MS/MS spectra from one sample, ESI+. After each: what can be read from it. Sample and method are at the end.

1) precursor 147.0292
68.9967 999 C3HO2+ loss of C2H6O3
43.0163 146
41.0019 146 C2HO+
ID: Tentatively Acetonedicarboxylic acid, O=C(O)CC(=O)CC(=O)O (C5H6O5, [M+H]+). (p = 0.62). tR 1.3 min.
Chance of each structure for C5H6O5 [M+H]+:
- Acetonedicarboxylic acid, O=C(O)CC(=O)CC(=O)O: 0.62
- 2-hydroxy-2-methyl-1,3-dioxane-4,6-dione, CC1(O)OC(=O)CC(=O)O1: 0.03
- other: 0.35

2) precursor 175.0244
68.9969 999 C3HO2+
111.0068 368 C5H3O3+ loss of CH2O2 + H2O
43.0170 304 C2H3O+
87.0075 237 C3H3O3+ loss of C3H4O3
55.0172 85 C3H3O+
139.0010 60
131.0685 38
130.0652 27
ID: Ion C6H7O6+, likely [M+H]+ of C6H6O6; structure open. (p = 0.84). tR 1.4 min.
Chance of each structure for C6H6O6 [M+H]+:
- Aconitic acid, O=C(O)C=C(CC(=O)O)C(=O)O: 0.13
- other: 0.87

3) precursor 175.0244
68.9970 999 C3HO2+
111.0077 362 C5H3O3+ loss of CH2O2 + H2O
43.0168 193 C2H3O+
87.0073 98 C3H3O3+ loss of C3H4O3
55.0172 51 C3H3O+
138.9999 47
ID: Ion C6H7O6+, likely [M+H]+ of C6H6O6; structure open. (p = 0.84). tR 1.4 min.
Chance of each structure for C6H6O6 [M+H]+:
- Aconitic acid, O=C(O)C=C(CC(=O)O)C(=O)O: 0.13
- other: 0.87

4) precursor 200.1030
114.0663 999 C4H8N3O+ loss of C4H6O2
44.0491 731 C2H6N+
87.0433 453 C4H7O2+
154.0979 380 C7H12N3O+ loss of CH2O2
182.0909 217 C8H12N3O2+ loss of H2O
70.0638 213
43.0180 198 C2H3O+
158.0922 192 C6H12N3O2+ loss of C2H2O
111.0547 175 C5H7N2O+ loss of C3H7NO2
200.1019 156 precursor
112.0859 103 C5H10N3+ loss of C3H4O3
86.0703 92 C3H8N3+
142.0849 82
87.0074 70 C3H3O3+
69.0337 64 C4H5O+
137.0708 57 C7H9N2O+ loss of CH5NO2
141.0685 54
127.0361 54
116.0685 44
45.0319 23
154.0559 22
ID: Ion formula probably C8H14N3O3+. (p = 0.84). tR 1.4 min.

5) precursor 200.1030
44.0491 999 C2H6N+
70.0641 446 C4H8N+
45.0333 407 C2H5O+
69.0328 147 C4H5O+
43.0166 100
87.0429 91
41.0378 78 C3H5+
72.0418 72
66.0333 71 C4H4N+
43.0279 69
112.0855 63
69.0405 50
42.0335 39
56.0500 34
68.0497 33
111.0528 25
83.0589 21
ID: Ion formula probably C8H14N3O3+. A better scan would help confirm this. (p = 0.82). tR 1.4 min.

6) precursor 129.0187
68.9969 999 C3HO2+ loss of C2H4O2
43.0166 120
40.9869 101
41.0005 86
64.9865 22
44.0216 21
ID: Ion formula probably C5H5O4+. A better scan would help confirm this. (p = 0.84). tR 1.4 min.
Chance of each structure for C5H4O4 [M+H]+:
- 4,5-dihydroxypyran-2-one, O=c1cc(O)c(O)co1: 0.12
- O=c1cc(O)oc(O)c1 (in silico): 0.11
- 2-methylidene-1,3-dioxane-4,6-dione, C=C1OC(=O)CC(=O)O1: 0.03
- other: 0.74

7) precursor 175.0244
139.0014 999
129.0171 588 C5H5O4+ loss of CH2O2
111.0070 580 C5H3O3+ loss of CH2O2 + H2O
43.0166 573
68.9970 293 C3HO2+
115.0024 156 C4H3O4+ loss of C2H4O2
87.0075 103 C3H3O3+ loss of C3H4O3
157.0692 77
71.0130 47 C3H3O2+
130.0653 44
134.0208 41
131.0679 25
ID: Tentatively Citric acid, O=C(O)CC(O)(CC(=O)O)C(=O)O (C6H8O7, [M+H-H2O]+). (p = 0.64). tR 1.4 min.
Chance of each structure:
- Citric acid, O=C(O)CC(O)(CC(=O)O)C(=O)O as [M+H-H2O]+: 0.64
- Aconitic acid, O=C(O)C=C(CC(=O)O)C(=O)O as [M+H]+: 0.08
- other: 0.28

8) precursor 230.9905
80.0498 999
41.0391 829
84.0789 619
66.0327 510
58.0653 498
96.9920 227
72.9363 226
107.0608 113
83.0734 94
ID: No confident match or formula. tR 1.5 min.

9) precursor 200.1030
200.1031 999 precursor
114.0664 373 C4H8N3O+ loss of C4H6O2
182.0925 155 C8H12N3O2+ loss of H2O
182.0293 134
44.0492 110 C2H6N+
158.0924 85 C6H12N3O2+ loss of C2H2O
97.0365 78
154.1035 59
87.0449 56 C4H7O2+
154.0304 52
141.0652 43 C6H9N2O2+ loss of C2H5NO
130.0497 25 C5H8NO3+ loss of C3H6N2
193.0709 18
182.8221 8
ID: Ion formula probably C8H14N3O3+. (p = 0.68). tR 1.5 min.

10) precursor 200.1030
114.0666 999 C4H8N3O+ loss of C4H6O2
44.0491 625 C2H6N+
87.0432 455 C4H7O2+
69.0321 241
43.0165 234
126.0527 154
112.0858 136 C5H10N3+ loss of C3H4O3
154.0990 122
193.0805 100
86.0674 95
137.0710 91 C7H9N2O+ loss of CH5NO2
45.0319 76
164.0896 37
ID: Ion formula probably C8H14N3O3+. (p = 0.84). tR 1.5 min.

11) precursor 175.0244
139.0027 999
111.0088 504
43.0172 318 C2H3O+
129.0185 245 C5H5O4+ loss of CH2O2
68.9976 240 C3HO2+
61.0285 179 C2H5O2+
157.0749 98
97.0275 63 C5H5O2+ loss of CH2O4
87.0093 56
139.0368 42
157.0130 40 C6H5O5+ loss of H2O
ID: Ion C6H7O6+, likely [M+H]+ of C6H6O6; structure open. (p = 0.90). tR 1.5 min.

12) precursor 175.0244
68.9971 999 C3HO2+
43.0167 299 C2H3O+
111.0085 295 C5H3O3+ loss of CH2O2 + H2O
139.0010 117
67.0168 103 C4H3O+
164.9763 98
97.0269 93
129.0151 68
76.9970 56
91.0545 31
44.9925 23
71.0204 20
ID: Ion C6H7O6+, likely [M+H]+ of C6H6O6; structure open. (p = 0.82). tR 1.5 min.
Chance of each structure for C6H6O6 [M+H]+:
- Aconitic acid, O=C(O)C=C(CC(=O)O)C(=O)O: 0.13
- other: 0.87

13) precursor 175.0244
68.9971 999 C3HO2+
44.9970 177 CHO2+
41.0026 142 C2HO+
92.8974 86
117.0463 73
53.0009 72
55.9339 71
43.0186 71 C2H3O+
85.0277 51 C4H5O2+ loss of C2H2O4
55.0187 39
ID: Ion C6H7O6+, likely [M+H]+ of C6H6O6; structure open. A better scan would help confirm this. (p = 0.78). tR 1.5 min.
Chance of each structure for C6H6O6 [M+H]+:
- Aconitic acid, O=C(O)C=C(CC(=O)O)C(=O)O: 0.11
- other: 0.89

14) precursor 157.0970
70.0643 999 C4H8N+ loss of C3H5NO2
56.9647 258
43.0174 170 C2H3O+
43.0532 102 C3H7+
41.9753 83
68.9957 73
56.0243 70
64.9700 57
40.9848 51
42.0336 35
97.0772 33
44.0492 27
68.0486 25
55.0173 22
ID: Ion C7H13N2O2+, likely [M+H]+ of C7H12N2O2; structure open. (p = 0.79). tR 1.5 min.
Chance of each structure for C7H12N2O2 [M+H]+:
- CC(=O)NC1CCCNC1=O: 0.07
- 1-acetylpyrrolidine-2-carboxamide, CC(=O)N1CCCC1C(N)=O: 0.04
- other: 0.89

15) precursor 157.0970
115.0863 999 C5H11N2O+ loss of C2H2O
42.0335 255 C2H4N+
70.0640 208 C4H8N+ loss of C3H5NO2
56.9646 92
96.9955 86
68.9972 79 C3HO2+ loss of C4H12N2
92.9922 78
97.9849 64
140.9864 57
111.0055 55
56.9984 54
43.0161 52
157.0995 46
83.9849 38
82.9802 38
139.0877 35
40.9692 35
87.0882 34
55.9906 31
139.0037 31
69.9886 30
97.0738 27
61.0283 26
76.9789 23
106.9892 20
126.9700 20
ID: Ion C7H13N2O2+, likely [M+H]+ of C7H12N2O2; structure open. (p = 0.88). tR 1.5 min.

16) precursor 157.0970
70.0641 999 C4H8N+ loss of C3H5NO2
115.0848 355
56.9646 312
68.9975 130 C3HO2+ loss of C4H12N2
96.9955 124
42.0332 71 C2H4N+
43.0173 65 C2H3O+
55.0532 62 C4H7+
68.0487 61 C4H6N+ loss of C3H7NO2
55.0174 56 C3H3O+
87.0914 54 C4H11N2+ loss of C3H2O2
65.0367 47
69.0319 42
49.9900 41
69.9830 32
71.0160 30
78.9838 27
116.9788 25
56.0216 24
68.9421 23
72.0800 23
82.9802 22
54.9839 20
ID: Ion C7H13N2O2+, likely [M+H]+ of C7H12N2O2; structure open. A better scan would help confirm this. (p = 0.82). tR 1.5 min.

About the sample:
Sample origin: Penicillium atrosanguineum
Mass spectrometer: 6545 Q-TOF LC/MS
Preparation in this study: Fungal culture extracts analysed by LC-MS on an Agilent 6545 Q-TOF.
Study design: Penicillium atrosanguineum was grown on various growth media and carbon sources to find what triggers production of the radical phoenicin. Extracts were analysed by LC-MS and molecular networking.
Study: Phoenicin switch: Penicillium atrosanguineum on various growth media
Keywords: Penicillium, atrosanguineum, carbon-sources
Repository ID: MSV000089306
